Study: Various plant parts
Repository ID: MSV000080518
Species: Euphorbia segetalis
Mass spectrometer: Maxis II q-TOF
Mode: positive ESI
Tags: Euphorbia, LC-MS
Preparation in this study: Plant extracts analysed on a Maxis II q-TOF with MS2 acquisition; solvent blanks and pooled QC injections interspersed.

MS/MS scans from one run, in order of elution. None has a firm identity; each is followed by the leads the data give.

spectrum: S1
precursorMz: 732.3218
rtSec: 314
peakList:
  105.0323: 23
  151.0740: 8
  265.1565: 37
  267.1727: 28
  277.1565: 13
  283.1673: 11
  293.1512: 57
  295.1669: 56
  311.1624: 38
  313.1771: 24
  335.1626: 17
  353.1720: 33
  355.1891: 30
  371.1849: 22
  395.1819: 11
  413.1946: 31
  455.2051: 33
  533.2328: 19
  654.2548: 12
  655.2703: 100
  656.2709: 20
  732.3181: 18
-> Likely CC(=O)OCC(=O)OC1C2C(OC(=O)c3ccccc3)C(C)CC2(O)C(OC(C)=O)C2(C)C3CC(C)(C)C(=O)C3CC1(OC(C)=O)C2OC(C)=O or a close isomer (C37H46O14, [M+NH4]+). Confidence 0.79.
Annotated peaks: 105.0323 = C7H5O+; 151.0740 = C9H11O2+; 267.1727 = C19H23O+; 283.1673 = C19H23O2+; 311.1624 = C20H23O3+; 335.1626 = C22H23O3+; 355.1891 = C22H27O4+; 371.1849 = C22H27O5+; 413.1946 = C24H29O6+; 455.2051 = C26H31O7+; 654.2548 = C34H40NO12+ (loss of C3H10O2); 655.2703 = C35H43O12+ (loss of C2H7NO2); 732.3181 = C37H50NO14+ (precursor)
Structure candidates for C37H46O14 [M+NH4]+, most likely first: CC(=O)OCC(=O)OC1C2C(OC(=O)c3ccccc3)C(C)CC2(O)C(OC(C)=O)C2(C)C3CC(C)(C)C(=O)C3CC1(OC(C)=O)C2OC(C)=O (0.24); CC(=O)OCC(=O)OC1C2C(OC(=O)c3ccccc3)C(C)CC2(O)C(OC(C)=O)C2(C)CC1(OC(C)=O)CC1C(=O)C(C)(C)C(OC(C)=O)C12 (0.05); something else (0.71)

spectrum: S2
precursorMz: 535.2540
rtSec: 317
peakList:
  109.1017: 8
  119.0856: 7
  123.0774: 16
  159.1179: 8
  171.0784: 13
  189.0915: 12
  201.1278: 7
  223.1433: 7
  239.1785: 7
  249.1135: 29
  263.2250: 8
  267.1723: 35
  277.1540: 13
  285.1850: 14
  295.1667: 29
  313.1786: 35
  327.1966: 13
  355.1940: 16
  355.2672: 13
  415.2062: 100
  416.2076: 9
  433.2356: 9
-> Ion C28H39O10+, likely [M+H]+ of C28H38O10; structure open.

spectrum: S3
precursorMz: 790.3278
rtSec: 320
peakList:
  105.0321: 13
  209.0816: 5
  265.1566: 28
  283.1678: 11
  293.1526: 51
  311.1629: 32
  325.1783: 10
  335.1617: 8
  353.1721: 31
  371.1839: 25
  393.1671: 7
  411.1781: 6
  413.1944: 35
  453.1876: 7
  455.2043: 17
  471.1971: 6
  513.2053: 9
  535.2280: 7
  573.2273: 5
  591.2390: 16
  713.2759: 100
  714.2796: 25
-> [M+NH4]+ of C39H48O16; a weak lead is CC(=O)OCC(=O)OC1C2C(OC(=O)c3ccccc3)C(C)CC2(O)C(OC(C)=O)C2(C)C3C(CC1(OC(C)=O)C2OC(C)=O)C(=O)C(C)(C)C3OC(C)=O or something close to it. Confidence 0.51.
Annotated peaks: 283.1678 = C19H23O2+; 293.1526 = C20H21O2+; 311.1629 = C20H23O3+; 325.1783 = C21H25O3+; 335.1617 = C22H23O3+; 371.1839 = C22H27O5+; 393.1671 = C24H25O5+; 411.1781 = C24H27O6+; 413.1944 = C24H29O6+; 453.1876 = C26H29O7+; 455.2043 = C26H31O7+; 713.2759 = C37H45O14+ (loss of C2H7NO2)
Structure candidates for C39H48O16 [M+NH4]+, most likely first: CC(=O)OCC(=O)OC1C2C(OC(=O)c3ccccc3)C(C)CC2(O)C(OC(C)=O)C2(C)C3C(CC1(OC(C)=O)C2OC(C)=O)C(=O)C(C)(C)C3OC(C)=O (0.23); something else (0.77)

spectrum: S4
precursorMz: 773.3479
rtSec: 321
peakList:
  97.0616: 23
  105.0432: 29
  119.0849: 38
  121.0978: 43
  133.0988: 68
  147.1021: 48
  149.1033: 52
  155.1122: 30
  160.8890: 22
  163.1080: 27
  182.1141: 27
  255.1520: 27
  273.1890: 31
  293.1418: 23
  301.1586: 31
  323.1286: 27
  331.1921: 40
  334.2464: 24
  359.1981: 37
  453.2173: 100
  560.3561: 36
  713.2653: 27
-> Tentative composition C39H53N2O14+. This ion alone may not settle the call. Confidence 0.69.
Annotated peaks: 119.0849 = C9H11+; 147.1021 = C7H15O3+; 163.1080 = C6H15N2O3+; 323.1286 = C20H19O4+; 331.1921 = C23H25NO+•; 359.1981 = C25H27O2+; 713.2653 = C36H43NO14+•

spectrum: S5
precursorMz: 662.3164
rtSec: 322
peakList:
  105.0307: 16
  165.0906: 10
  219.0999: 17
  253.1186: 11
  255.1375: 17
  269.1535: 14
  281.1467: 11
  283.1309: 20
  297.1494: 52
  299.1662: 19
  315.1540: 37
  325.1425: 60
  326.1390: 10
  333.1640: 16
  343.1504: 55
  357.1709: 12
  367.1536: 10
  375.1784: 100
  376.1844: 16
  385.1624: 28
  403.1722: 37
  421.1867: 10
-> Tentative composition C34H48NO12+. Confidence 0.53.
Annotated peaks: 165.0906 = C10H13O2+; 255.1375 = C17H19O2+; 269.1535 = C18H21O2+; 283.1309 = C18H19O3+; 297.1494 = C22H19N+•; 299.1662 = C22H21N+•; 325.1425 = C20H21O4+; 326.1390 = C19H20NO4+; 333.1640 = C26H21+; 357.1709 = C24H23NO2+•; 367.1536 = C22H23O5+; 375.1784 = C21H27O6+; 385.1624 = C22H25O6+; 403.1722 = C22H27O7+

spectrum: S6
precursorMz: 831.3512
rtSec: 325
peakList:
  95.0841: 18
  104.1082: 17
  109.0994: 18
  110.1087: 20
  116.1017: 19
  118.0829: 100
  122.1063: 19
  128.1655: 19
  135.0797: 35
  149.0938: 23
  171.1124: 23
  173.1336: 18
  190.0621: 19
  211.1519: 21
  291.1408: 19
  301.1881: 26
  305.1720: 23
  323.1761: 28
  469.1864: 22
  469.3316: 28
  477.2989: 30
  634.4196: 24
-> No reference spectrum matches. Formula: undetermined. Fragments with one fitting formula: 171.1124 C8H15N2O2+.

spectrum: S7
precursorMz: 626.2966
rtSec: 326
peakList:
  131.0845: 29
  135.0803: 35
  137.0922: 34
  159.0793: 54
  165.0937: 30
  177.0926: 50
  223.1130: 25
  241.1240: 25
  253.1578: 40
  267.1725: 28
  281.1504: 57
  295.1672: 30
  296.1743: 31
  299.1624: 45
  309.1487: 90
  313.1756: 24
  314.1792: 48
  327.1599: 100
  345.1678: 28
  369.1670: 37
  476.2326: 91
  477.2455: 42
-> Tentative composition C34H44NO10+. Confidence 0.57.
Annotated peaks: 131.0845 = C10H11+; 135.0803 = C9H11O+; 159.0793 = C11H11O+; 253.1578 = C18H21O+; 267.1725 = C19H23O+; 295.1672 = C20H23O2+; 299.1624 = C19H23O3+; 309.1487 = C20H21O3+; 314.1792 = C12H28NO8+; 327.1599 = C20H23O4+; 345.1678 = C20H25O5+; 369.1670 = C22H25O5+; 476.2326 = C33H32O3+•; 477.2455 = C26H37O8+

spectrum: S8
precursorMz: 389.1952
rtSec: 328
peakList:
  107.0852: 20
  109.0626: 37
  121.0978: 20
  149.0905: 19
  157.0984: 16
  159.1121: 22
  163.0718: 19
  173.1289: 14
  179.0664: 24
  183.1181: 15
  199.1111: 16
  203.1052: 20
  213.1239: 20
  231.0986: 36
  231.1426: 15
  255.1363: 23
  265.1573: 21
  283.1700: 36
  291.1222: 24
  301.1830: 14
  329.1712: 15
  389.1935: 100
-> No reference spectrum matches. Formula: undetermined. Fragments with one fitting formula: 107.0852 C8H11+.

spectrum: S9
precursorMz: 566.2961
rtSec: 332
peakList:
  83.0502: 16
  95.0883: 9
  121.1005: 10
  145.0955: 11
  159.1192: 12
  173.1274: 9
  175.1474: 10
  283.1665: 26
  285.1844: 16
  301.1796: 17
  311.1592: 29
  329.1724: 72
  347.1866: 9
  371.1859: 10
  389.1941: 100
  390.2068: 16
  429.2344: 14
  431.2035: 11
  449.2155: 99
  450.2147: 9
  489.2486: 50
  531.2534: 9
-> Ion C29H44NO10+, likely [M+NH4]+ of C29H40O10; structure open. Confidence 0.90.
Annotated peaks: 175.1474 = C13H19+; 285.1844 = C19H25O2+; 301.1796 = C19H25O3+; 329.1724 = C20H25O4+; 371.1859 = C22H27O5+; 389.1941 = C22H29O6+; 429.2344 = C21H35NO8+•; 431.2035 = C24H31O7+; 449.2155 = C24H33O8+; 489.2486 = C27H37O8+ (loss of C2H7NO2)
Structure candidates for C29H40O10 [M+NH4]+, most likely first: Ajugamarin A 1, CC=C(C)C(=O)OC1CCC2(CO2)C2(COC(C)=O)C(OC(C)=O)CC(C)C(C)(CC(O)C3=CC(=O)OC3)C12 (0.20); CC=C(C)C(=O)OC1CC2(C)OC3(COC(=O)C3)CC(OC(C)=O)C2(C)C2CCCC3(CO3)C12COC(C)=O (0.06); CC=C(C)C(=O)OC(CC1(C)C(C)CC(OC(C)=O)C2(COC(C)=O)C1C(O)CCC21CO1)C1=CC(=O)OC1 (0.05); CC=C(C)C(=O)OC1CCC2(CO2)C2(COC(C)=O)C(O)CC(C)C(C)(CC(OC(C)=O)C3=CC(=O)OC3)C12 (0.04); something else (0.65)

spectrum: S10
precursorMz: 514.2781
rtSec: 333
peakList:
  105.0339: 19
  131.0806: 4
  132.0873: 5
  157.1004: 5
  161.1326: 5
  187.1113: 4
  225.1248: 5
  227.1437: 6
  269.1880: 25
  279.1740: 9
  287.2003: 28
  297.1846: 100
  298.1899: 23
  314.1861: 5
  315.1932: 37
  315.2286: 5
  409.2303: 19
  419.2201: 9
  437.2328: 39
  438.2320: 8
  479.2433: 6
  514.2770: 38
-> Ion C29H40NO7+, likely [M+NH4]+ of C29H36O7; structure open. A better scan would help confirm this. Confidence 0.77.
Annotated peaks: 105.0339 = C7H5O+; 157.1004 = C12H13+; 161.1326 = C12H17+; 187.1113 = C13H15O+; 269.1880 = C19H25O+; 279.1740 = C20H23O+; 287.2003 = C19H27O2+; 297.1846 = C20H25O2+; 315.1932 = C20H27O3+; 419.2201 = C27H31O4+ (loss of C2H9NO3); 437.2328 = C27H33O5+ (loss of C2H7NO2); 479.2433 = C29H35O6+ (loss of H2O + NH3); 514.2770 = C29H40NO7+ (precursor)

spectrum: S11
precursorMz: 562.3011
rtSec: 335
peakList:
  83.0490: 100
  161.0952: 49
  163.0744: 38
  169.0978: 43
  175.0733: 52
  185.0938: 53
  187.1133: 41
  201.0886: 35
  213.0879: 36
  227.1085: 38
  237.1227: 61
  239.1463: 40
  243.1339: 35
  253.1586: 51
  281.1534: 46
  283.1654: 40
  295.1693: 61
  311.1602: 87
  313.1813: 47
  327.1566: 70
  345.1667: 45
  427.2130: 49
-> The ion is C30H44NO9+. A better scan would help confirm this.

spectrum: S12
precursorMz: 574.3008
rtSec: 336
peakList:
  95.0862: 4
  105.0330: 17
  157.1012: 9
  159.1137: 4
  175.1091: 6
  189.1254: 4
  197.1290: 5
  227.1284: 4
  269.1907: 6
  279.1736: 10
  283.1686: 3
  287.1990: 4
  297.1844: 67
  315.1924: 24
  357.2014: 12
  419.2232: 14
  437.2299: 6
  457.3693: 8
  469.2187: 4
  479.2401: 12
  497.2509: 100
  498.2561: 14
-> Ion C31H44NO9+, likely [M+NH4]+ of C31H40O9; structure open. Confidence 0.80.
Annotated peaks: 105.0330 = C7H5O+; 157.1012 = C12H13+; 279.1736 = C20H23O+; 297.1844 = C20H25O2+; 437.2299 = C27H33O5+; 469.2187 = C27H33O7+; 479.2401 = C29H35O6+ (loss of C2H9NO3); 497.2509 = C29H37O7+ (loss of C2H7NO2)
Structure candidates for C31H40O9 [M+NH4]+, most likely first: CC(=O)OC1CC(O)C(C)=CC2C(OC(=O)c3ccccc3)C(C)CC2(OC(C)=O)C(=O)C(C)=CC(O)C1(C)C (0.29); something else (0.71)

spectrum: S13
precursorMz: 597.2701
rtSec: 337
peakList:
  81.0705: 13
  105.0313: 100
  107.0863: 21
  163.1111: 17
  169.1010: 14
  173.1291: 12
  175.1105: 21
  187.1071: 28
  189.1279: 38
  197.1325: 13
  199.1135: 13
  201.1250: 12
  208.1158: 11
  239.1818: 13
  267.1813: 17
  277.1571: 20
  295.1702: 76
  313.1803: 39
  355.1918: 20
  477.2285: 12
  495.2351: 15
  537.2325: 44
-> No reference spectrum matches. Formula: undetermined. Fragments with one fitting formula: 169.1010 C13H13+.

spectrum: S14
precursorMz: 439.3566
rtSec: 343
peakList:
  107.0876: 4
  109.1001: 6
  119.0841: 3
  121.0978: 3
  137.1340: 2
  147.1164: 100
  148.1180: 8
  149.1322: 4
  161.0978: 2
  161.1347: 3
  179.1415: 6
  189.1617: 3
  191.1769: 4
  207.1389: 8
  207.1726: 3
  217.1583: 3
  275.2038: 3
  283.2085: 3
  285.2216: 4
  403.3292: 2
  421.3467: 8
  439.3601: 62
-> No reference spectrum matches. Tentative formulas, best first: C30H47O2+ (43% of fragment height). If C30H47O2+: main product ions: 421.3467 C30H45O+, 147.1164 C11H15+, 109.1001 C8H13+.

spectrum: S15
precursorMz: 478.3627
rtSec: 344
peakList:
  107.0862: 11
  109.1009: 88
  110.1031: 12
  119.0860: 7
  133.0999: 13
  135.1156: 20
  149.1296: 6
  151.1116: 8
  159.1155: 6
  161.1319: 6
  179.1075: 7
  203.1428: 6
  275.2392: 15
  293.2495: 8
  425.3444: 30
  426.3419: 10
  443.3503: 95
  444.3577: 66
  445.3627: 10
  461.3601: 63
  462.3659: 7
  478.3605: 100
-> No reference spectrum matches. Tentative formulas, best first: C27H48N3O4+ (56% of fragment height). Fragments with one fitting formula: 161.1319 C12H17+, 151.1116 C10H15O+, 119.0860 C9H11+, 109.1009 C8H13+.

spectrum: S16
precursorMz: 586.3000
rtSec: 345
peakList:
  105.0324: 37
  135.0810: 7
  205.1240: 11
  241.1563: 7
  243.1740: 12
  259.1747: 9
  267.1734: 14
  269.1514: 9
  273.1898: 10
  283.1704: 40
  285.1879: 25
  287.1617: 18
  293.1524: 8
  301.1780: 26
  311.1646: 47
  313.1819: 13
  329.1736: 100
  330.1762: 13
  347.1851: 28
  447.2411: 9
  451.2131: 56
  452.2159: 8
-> Tentative composition C32H44NO9+. A better scan would help confirm this. Confidence 0.90.
Annotated peaks: 105.0324 = C7H5O+; 135.0810 = C9H11O+; 243.1740 = C17H23O+; 267.1734 = C19H23O+; 293.1524 = C20H21O2+; 301.1780 = C19H25O3+; 311.1646 = C20H23O3+; 313.1819 = C23H23N+•; 329.1736 = C20H25O4+; 347.1851 = C20H27O5+; 451.2131 = C30H29NO3+•

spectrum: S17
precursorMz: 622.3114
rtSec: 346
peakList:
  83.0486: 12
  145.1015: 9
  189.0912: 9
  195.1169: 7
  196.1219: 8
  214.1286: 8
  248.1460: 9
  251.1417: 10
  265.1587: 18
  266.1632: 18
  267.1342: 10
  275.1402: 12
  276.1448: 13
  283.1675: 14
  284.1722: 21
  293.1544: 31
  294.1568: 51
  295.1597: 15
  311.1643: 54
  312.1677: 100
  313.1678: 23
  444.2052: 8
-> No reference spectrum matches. Formula: undetermined. Fragments with one fitting formula: 145.1015 C11H13+.

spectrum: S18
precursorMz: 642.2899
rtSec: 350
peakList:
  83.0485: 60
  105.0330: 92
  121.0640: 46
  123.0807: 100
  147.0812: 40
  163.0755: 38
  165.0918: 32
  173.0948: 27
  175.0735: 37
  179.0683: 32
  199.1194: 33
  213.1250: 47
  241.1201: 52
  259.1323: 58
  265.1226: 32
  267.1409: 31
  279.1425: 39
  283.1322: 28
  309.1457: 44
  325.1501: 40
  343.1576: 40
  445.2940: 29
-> Ion C34H44NO11+, likely [M+H]+ of C34H43NO11; structure open. A better scan would help confirm this. Confidence 0.85.
Annotated peaks: 83.0485 = C5H7O+; 105.0330 = C7H5O+; 121.0640 = C8H9O+; 123.0807 = C8H11O+; 163.0755 = C10H11O2+; 173.0948 = C12H13O+; 259.1323 = C16H19O3+; 265.1226 = C18H17O2+; 279.1425 = C12H23O7+; 283.1322 = C18H19O3+; 325.1501 = C13H25O9+; 343.1576 = C13H27O10+
Structure candidates for C34H43NO11 [M+H]+, most likely first: C=C1C(OC(C)=O)CC(OC(=O)c2cccnc2)C(C)(C)C=CC(C)C(=O)C2(OC(C)=O)CC(C)C(OC(C)=O)C2C1OC(C)=O (0.22); C=C1CC(OC(C)=O)C(OC(=O)c2cccnc2)C(C)(C)C=CC(C)C(=O)C2(OC(C)=O)CC(C)C(OC(C)=O)C2C1OC(C)=O (0.06); something else (0.72)

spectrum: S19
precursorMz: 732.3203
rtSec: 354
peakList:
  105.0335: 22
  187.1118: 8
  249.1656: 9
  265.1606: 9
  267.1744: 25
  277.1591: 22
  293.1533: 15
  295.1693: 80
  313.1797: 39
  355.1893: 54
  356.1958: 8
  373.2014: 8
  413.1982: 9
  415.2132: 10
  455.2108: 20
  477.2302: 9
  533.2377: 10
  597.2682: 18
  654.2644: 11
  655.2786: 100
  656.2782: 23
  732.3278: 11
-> Ion C37H50NO14+, likely [M+NH4]+ of C37H46O14; structure open. Likely class: Carboxylic acids and derivatives. Confidence 0.97.
Annotated peaks: 105.0335 = C7H5O+; 187.1118 = C13H15O+; 267.1744 = C19H23O+; 277.1591 = C20H21O+; 293.1533 = C20H21O2+; 295.1693 = C20H23O2+; 313.1797 = C20H25O3+; 355.1893 = C22H27O4+; 373.2014 = C22H29O5+; 455.2108 = C19H35O12+; 477.2302 = C22H37O11+; 533.2377 = C28H37O10+; 597.2682 = C33H41O10+; 654.2644 = C35H42O12+•; 656.2782 = C35H44O12+•; 732.3278 = C37H50NO14+ (precursor)

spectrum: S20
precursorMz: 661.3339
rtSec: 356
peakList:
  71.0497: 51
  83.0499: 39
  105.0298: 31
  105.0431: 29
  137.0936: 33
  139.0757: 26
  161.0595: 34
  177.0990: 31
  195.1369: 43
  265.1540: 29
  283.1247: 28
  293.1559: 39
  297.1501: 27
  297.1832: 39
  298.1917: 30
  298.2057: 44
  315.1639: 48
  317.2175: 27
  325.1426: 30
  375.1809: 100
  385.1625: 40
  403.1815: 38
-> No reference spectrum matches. Formula: undetermined. Fragments with one fitting formula: 139.0757 C8H11O2+, 71.0497 C4H7O+.

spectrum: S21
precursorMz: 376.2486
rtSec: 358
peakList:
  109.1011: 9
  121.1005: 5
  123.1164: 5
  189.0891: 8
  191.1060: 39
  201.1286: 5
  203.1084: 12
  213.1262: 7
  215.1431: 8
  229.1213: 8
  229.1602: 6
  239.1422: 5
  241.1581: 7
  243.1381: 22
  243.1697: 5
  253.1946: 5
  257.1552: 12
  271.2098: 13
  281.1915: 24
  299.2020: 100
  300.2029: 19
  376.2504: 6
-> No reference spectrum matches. Formula: undetermined. Fragments with one fitting formula: 123.1164 C9H15+, 109.1011 C8H13+.

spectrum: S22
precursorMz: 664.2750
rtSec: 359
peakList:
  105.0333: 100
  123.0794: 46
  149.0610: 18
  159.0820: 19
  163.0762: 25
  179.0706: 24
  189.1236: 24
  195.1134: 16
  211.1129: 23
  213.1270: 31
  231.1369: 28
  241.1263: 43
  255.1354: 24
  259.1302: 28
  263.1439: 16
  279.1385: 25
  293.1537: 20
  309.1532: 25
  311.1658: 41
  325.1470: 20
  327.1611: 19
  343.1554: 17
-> Tentative composition C34H43NNaO11+. A better scan would help confirm this. Confidence 0.64.
Annotated peaks: 105.0333 = C7H5O+; 123.0794 = C8H11O+; 179.0706 = C10H11O3+; 189.1236 = C11H18NaO+; 213.1270 = C15H17O+; 231.1369 = C15H19O2+; 255.1354 = C15H20NaO2+; 259.1302 = C14H20NaO3+; 279.1385 = C19H19O2+; 293.1537 = C20H21O2+; 309.1532 = C13H25O8+; 311.1658 = C23H21N+•; 325.1470 = C13H25O9+; 327.1611 = C23H21NO+•; 343.1554 = C23H21NO2+•
Structure candidates for C34H43NO11 [M+Na]+, most likely first: C=C1C(OC(C)=O)CC(OC(=O)c2cccnc2)C(C)(C)C=CC(C)C(=O)C2(OC(C)=O)CC(C)C(OC(C)=O)C2C1OC(C)=O (0.10); something else (0.90)
